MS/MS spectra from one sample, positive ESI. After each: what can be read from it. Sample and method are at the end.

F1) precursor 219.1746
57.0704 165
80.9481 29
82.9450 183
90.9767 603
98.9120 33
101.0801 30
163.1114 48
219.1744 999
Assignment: Best ion formula, uncertain: C15H23O+. Retention 5.2 min.

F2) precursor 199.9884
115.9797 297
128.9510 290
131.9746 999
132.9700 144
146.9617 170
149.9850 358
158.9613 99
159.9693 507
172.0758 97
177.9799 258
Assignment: Likely inorganic or metal-containing ion. Retention 5.2 min.

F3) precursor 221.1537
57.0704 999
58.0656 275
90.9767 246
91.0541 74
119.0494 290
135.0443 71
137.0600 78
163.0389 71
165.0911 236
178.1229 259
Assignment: [M+H]+ of C14H20O2, probably 2,6-Di-tert-butyl-1,4-benzoquinone, CC(C)(C)C1=CC(=O)C=C(C(C)(C)C)C1=O. Retention 5.3 min.
Peak assignments: 165.0911: C10H13O2+ (piece *C1=CC(=O)C=C(C(C)(C)C)C1=O) | 137.0600: C8H9O2+ | 135.0443: C8H7O2+ | 119.0494: C8H7O+ | 91.0541: C7H7+ | 57.0704: C4H9+ (piece *C(C)(C)C)
Possible structures for C14H20O2 [M+H]+ (probability): 2,6-Di-tert-butyl-1,4-benzoquinone, CC(C)(C)C1=CC(=O)C=C(C(C)(C)C)C1=O 0.82 | CC(C)(C)C1=CC(=O)C(C(C)(C)C)=CC1=O 0.07 | none of these 0.11

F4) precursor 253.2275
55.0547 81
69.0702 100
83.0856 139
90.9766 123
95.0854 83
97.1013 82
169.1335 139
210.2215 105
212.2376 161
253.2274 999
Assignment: Best ion formula, uncertain: C15H29N2O+. Retention 5.3 min.
Peak assignments: 253.2274: precursor | 210.2215: C14H28N+ | 169.1335: C9H17N2O+ | 97.1013: C7H13+ | 95.0854: C7H11+ | 83.0856: C6H11+ | 69.0702: C5H9+ | 55.0547: C4H7+

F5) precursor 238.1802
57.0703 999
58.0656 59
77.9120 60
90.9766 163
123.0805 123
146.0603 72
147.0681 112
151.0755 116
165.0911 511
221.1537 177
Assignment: Tentatively 2,6-Di-tert-butyl-1,4-benzoquinone, CC(C)(C)C1=CC(=O)C=C(C(C)(C)C)C1=O (C14H20O2, [M+NH4]+). Retention 5.3 min.
Peak assignments: 221.1537: C14H21O2+ | 165.0911: C10H13O2+ | 151.0755: C9H11O2+ | 123.0805: C8H11O+ | 57.0703: C4H9+
Possible structures for C14H20O2 [M+NH4]+ (probability): 2,6-Di-tert-butyl-1,4-benzoquinone, CC(C)(C)C1=CC(=O)C=C(C(C)(C)C)C1=O 0.61 | CC(C)(C)C1=CC(=O)C(C(C)(C)C)=CC1=O 0.12 | none of these 0.27

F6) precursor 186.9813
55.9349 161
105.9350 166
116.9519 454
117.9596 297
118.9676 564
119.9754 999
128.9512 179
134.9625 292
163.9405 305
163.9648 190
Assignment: Likely inorganic or metal-containing ion. Retention 5.3 min.

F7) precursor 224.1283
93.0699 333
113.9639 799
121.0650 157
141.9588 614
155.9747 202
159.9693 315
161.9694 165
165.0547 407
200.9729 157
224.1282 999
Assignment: The ion is C12H18NO3+. This scan alone may not settle the call. Much of the strong signal is not assigned to this ion. Retention 5.4 min.

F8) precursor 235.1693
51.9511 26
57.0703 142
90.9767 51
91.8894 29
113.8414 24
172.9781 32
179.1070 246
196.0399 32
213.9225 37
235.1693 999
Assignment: [M+H]+ of C15H22O2, probably 3,5-Ditert-butyl-4-hydroxybenzaldehyde, CC(C)(C)c1cc(C=O)cc(C(C)(C)C)c1O. Retention 5.4 min.
Peak assignments: 235.1693: precursor | 179.1070: C11H15O2+ (piece *c1cc(C=O)cc(C(C)(C)C)c1O) | 57.0703: C4H9+ (piece *C(C)(C)C)
Possible structures for C15H22O2 [M+H]+ (probability): 3,5-Ditert-butyl-4-hydroxybenzaldehyde, CC(C)(C)c1cc(C=O)cc(C(C)(C)C)c1O 0.81 | 3,5-Di-tert-butylsalicylaldehyde, CC(C)(C)c1cc(C=O)c(O)c(C(C)(C)C)c1 0.08 | none of these 0.11

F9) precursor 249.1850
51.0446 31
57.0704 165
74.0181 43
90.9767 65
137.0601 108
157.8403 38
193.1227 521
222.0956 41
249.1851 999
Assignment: [M+H]+ of C16H24O2, probably 3',5'-Bis(tert-butyl)-4'-hydroxyacetophenone, CC(=O)c1cc(C(C)(C)C)c(O)c(C(C)(C)C)c1. Retention 5.4 min.
Peak assignments: 249.1851: precursor | 193.1227: C12H17O2+ (piece *c1cc(C(C)=O)cc(C(C)(C)C)c1O) | 137.0601: C8H9O2+ | 57.0704: C4H9+ (piece *C(C)(C)C)
Possible structures for C16H24O2 [M+H]+ (probability): 3',5'-Bis(tert-butyl)-4'-hydroxyacetophenone, CC(=O)c1cc(C(C)(C)C)c(O)c(C(C)(C)C)c1 0.74 | 1-(3,5-ditert-butyl-2-hydroxyphenyl)ethanone, CC(=O)c1cc(C(C)(C)C)cc(C(C)(C)C)c1O 0.03 | 7-tert-butyl-2,2,8-trimethyl-3,4-dihydrochromen-6-ol, Cc1c2c(cc(O)c1C(C)(C)C)CCC(C)(C)O2 0.03 | none of these 0.20

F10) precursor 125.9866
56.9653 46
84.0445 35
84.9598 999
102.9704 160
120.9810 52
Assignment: Probably not a sample metabolite as such: calcium adduct ion, CaC3H4NO2+. Retention 5.4 min.

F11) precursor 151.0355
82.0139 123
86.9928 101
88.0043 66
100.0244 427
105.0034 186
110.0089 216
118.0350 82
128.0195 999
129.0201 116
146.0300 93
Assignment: Probably not a sample metabolite as such: magnesium adduct ion, MgC5H7N2O2+. Retention 5.4 min.

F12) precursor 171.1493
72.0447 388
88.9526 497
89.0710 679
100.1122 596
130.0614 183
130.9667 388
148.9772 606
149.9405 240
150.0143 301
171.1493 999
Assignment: Likely formula C9H18N2O ([M+H]+, ion C9H19N2O+). Retention 5.4 min.

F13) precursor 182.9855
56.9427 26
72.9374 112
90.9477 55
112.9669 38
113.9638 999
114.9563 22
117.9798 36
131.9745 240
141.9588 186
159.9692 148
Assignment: Likely inorganic or metal-containing ion. Retention 5.5 min.

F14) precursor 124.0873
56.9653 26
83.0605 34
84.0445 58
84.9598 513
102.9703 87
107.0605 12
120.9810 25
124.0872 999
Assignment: Best ion formula, uncertain: C6H10N3+. Possibly formed in the source. Retention 5.5 min.

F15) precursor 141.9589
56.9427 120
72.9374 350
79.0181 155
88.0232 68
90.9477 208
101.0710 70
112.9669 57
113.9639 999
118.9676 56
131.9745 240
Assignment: Likely inorganic or metal-containing ion. Retention 5.5 min.

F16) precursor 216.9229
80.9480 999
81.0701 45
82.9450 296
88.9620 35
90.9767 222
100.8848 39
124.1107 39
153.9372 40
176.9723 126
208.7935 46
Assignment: Probably not a sample metabolite as such: salt cluster ion, C2O2ClF3Na3+. Retention 5.5 min.

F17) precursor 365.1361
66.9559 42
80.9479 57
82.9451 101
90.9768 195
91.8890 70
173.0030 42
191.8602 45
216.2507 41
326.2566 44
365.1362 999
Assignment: Best ion formula, uncertain: C20H22NaO5+. Another ion of the same compound would help confirm this. Retention 5.6 min.

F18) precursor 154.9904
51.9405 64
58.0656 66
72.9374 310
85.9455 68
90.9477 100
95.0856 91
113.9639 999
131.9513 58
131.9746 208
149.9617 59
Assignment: Likely inorganic or metal-containing ion. Retention 5.6 min.

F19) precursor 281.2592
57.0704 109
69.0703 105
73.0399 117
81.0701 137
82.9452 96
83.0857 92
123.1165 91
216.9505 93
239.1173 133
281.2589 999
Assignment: Best ion formula, uncertain: C17H33N2O+. Retention 5.6 min.
Peak assignments: 281.2589: precursor | 123.1165: C9H15+ | 83.0857: C6H11+ | 81.0701: C6H9+ | 73.0399: C2H5N2O+ | 69.0703: C5H9+ | 57.0704: C4H9+
Possible structures for C17H32N2O [M+H]+ (probability): 4-(4-tert-butylcyclohexyl)cyclohexane-1-carbohydrazide, CC(C)(C)C1CCC(C2CCC(C(=O)NN)CC2)CC1 0.13 | none of these 0.87

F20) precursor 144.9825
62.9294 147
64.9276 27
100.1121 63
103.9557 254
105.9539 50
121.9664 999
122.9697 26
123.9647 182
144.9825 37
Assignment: Likely inorganic or metal-containing ion. Retention 5.6 min.

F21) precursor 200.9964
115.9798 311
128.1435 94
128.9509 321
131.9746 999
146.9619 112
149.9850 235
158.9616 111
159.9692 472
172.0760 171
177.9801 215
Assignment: Likely inorganic or metal-containing ion. Retention 5.6 min.

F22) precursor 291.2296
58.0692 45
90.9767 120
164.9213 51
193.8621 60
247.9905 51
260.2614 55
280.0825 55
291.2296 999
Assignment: The ion is C17H32NaO2+. Another ion of the same compound would help confirm this. Retention 5.7 min.

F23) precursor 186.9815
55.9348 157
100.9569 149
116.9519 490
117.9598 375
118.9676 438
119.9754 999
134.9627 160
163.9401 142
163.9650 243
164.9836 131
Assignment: Likely inorganic or metal-containing ion. Retention 5.7 min.

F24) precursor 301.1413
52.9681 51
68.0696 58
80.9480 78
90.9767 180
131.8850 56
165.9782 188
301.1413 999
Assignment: Best ion formula, uncertain: C16H22NaO4+. Retention 5.7 min.

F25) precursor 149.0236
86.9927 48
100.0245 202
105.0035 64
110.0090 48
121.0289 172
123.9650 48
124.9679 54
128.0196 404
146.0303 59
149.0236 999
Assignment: The ion is C8H5O3+. Retention 5.7 min.

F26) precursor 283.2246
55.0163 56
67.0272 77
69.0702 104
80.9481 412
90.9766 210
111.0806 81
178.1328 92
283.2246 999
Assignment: Likely inorganic or metal-containing ion. This scan alone may not settle the call. Retention 5.8 min.

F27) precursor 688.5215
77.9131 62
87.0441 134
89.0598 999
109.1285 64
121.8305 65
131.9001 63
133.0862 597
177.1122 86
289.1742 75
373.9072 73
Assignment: Likely formula C34H70O12 ([M+NH4]+, ion C34H74NO12+). Class: Organooxygen compounds. Retention 5.8 min.
Peak assignments: 177.1122: C8H17O4+ | 133.0862: C6H13O3+ | 89.0598: C4H9O2+ | 87.0441: C4H7O2+
Possible structures for C34H70O12 [M+NH4]+ (probability): CCCCCCCCCCCCOCCOCCOCCOCCOCCOCCOCCOCCOCCOCCOCCO 0.36 | CCCCCCCCCCC(C)OCCOCCOCCOCCOCCOCCOCCOCCOCCOCCOCCO (in silico) 0.04 | none of these 0.60

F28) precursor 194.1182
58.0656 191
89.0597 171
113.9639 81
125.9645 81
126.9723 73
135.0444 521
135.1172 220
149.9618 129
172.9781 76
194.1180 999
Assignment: Best ion formula, uncertain: C11H16NO2+. Retention 5.8 min.
Peak assignments: 194.1180: precursor | 135.1172: C10H15+ | 135.0444: C8H7O2+ | 58.0656: C3H8N+
Possible structures (probability): (3-carboxyphenyl)methyl-trimethylazanium, C[N+](C)(C)Cc1cccc(C(=O)O)c1 as [M]+ 0.30 | (4-carboxyphenyl)methyl-trimethylazanium, C[N+](C)(C)Cc1ccc(C(=O)O)cc1 as [M]+ 0.17 | 1,3-Benzodioxolylbutanamine, CCC(N)Cc1ccc2c(c1)OCO2 as [M+H]+ 0.07 | none of these 0.46

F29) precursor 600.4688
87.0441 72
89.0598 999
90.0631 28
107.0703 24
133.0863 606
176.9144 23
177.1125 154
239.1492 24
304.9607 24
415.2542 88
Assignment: Likely Polidocanol, CCCCCCCCCCCCOCCOCCOCCOCCOCCOCCOCCOCCOCCO or a close isomer (C30H62O10, [M+NH4]+). Class: Organooxygen compounds. Retention 5.8 min.
Peak assignments: 415.2542: C18H39O10+ | 177.1125: C8H17O4+ | 133.0863: C6H13O3+ | 89.0598: C4H9O2+ | 87.0441: C4H7O2+
Possible structures for C30H62O10 [M+NH4]+ (probability): Polidocanol, CCCCCCCCCCCCOCCOCCOCCOCCOCCOCCOCCOCCOCCO 0.85 | none of these 0.15

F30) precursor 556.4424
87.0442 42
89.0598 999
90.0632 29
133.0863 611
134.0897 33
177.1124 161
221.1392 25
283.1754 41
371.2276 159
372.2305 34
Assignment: Likely Octaethylene glycol monododecyl ether, CCCCCCCCCCCCOCCOCCOCCOCCOCCOCCOCCOCCO or a close isomer (C28H58O9, [M+NH4]+). Retention 5.9 min.
Peak assignments: 371.2276: C16H35O9+ | 283.1754: C12H27O7+ | 177.1124: C8H17O4+ | 133.0863: C6H13O3+ | 89.0598: C4H9O2+ | 87.0442: C4H7O2+
Possible structures for C28H58O9 [M+NH4]+ (probability): Octaethylene glycol monododecyl ether, CCCCCCCCCCCCOCCOCCOCCOCCOCCOCCOCCOCCO 0.74 | none of these 0.26

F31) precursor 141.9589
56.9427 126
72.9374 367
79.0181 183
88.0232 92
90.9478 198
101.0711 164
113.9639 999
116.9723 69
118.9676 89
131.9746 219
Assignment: Likely inorganic or metal-containing ion. Retention 5.9 min.

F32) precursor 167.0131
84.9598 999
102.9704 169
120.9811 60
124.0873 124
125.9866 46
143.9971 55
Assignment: Probably not a sample metabolite as such: calcium adduct ion, CaC5H7N2O2+. Retention 5.9 min.

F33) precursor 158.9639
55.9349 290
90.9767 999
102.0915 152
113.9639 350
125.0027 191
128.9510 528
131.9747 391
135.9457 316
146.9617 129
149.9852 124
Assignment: Likely inorganic or metal-containing ion. Retention 5.9 min.

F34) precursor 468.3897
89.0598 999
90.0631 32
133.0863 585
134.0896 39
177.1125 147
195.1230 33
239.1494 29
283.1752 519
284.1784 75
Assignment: Likely formula C24H50O7 ([M+NH4]+, ion C24H54NO7+). Class: Organooxygen compounds. Retention 5.9 min.
Peak assignments: 283.1752: C12H27O7+
Possible structures for C24H50O7 [M+NH4]+ (probability): Hexaethylene glycol monododecyl ether, CCCCCCCCCCCCOCCOCCOCCOCCOCCOCCO 0.38 | CCCCCCCCCCC(C)OCCOCCOCCOCCOCCOCCO (in silico) 0.05 | none of these 0.57
